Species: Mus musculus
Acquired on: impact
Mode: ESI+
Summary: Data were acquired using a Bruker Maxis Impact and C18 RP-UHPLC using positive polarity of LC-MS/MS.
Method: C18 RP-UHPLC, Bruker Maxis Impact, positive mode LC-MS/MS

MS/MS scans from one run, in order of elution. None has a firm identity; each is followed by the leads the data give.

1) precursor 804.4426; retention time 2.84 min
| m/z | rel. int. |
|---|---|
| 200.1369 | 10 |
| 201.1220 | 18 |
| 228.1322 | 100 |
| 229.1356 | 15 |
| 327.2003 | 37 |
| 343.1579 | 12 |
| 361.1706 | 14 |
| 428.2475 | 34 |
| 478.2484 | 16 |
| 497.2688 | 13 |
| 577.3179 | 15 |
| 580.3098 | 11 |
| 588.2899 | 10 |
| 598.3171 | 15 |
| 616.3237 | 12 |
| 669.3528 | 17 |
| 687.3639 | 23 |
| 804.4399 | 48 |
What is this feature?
Likely formula C34H61N9O13 ([M+H]+, ion C34H62N9O13+).
Assigned peaks: m/z 201.1220 C9H17N2O3+; m/z 588.2899 C19H42N9O12+; m/z 804.4399 C34H62N9O13+ precursor
Possible structures for C34H61N9O13 [M+H]+ (probability): CC(NC(=O)C(NC(=O)C(CO)NC(=O)C(NC(=O)C(NC(=O)C(CCC(N)=O)NC(=O)C(N)C(C)C)C(C)C)C(C)O)C(C)O)C(=O)NC(C(=O)O)C(C)C (in silico), p=13%; not listed, p=87%

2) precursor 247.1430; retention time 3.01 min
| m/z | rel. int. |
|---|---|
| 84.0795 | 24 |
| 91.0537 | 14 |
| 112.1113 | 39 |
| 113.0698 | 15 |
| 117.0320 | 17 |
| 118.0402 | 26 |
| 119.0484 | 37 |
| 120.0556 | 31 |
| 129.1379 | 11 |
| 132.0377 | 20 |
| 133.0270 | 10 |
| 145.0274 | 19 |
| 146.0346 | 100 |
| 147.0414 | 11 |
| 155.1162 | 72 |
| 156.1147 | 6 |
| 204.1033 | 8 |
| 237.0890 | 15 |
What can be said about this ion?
Tentative formulas, best first: C14H19N2O2+ (score 0.44, explains 84%). Small ions: 112.1113 C7H14N+, 91.0537 C7H7+, 84.0795 C5H10N+. Often a marker: 84.0795 (lysine or pipecolate immonium); isomers are possible.

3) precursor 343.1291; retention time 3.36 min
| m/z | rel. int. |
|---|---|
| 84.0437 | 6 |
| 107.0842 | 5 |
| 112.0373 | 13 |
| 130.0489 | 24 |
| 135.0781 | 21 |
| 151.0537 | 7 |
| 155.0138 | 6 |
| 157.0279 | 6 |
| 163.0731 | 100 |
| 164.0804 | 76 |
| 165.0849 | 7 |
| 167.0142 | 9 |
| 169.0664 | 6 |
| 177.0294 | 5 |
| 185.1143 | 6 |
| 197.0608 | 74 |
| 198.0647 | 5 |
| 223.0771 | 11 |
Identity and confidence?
Tentative formulas, best first: C10H23N4O7S+ (score 0.16, explains 100%). Small ions: 130.0489 C5H8NO3+, 84.0437 C4H6NO+.
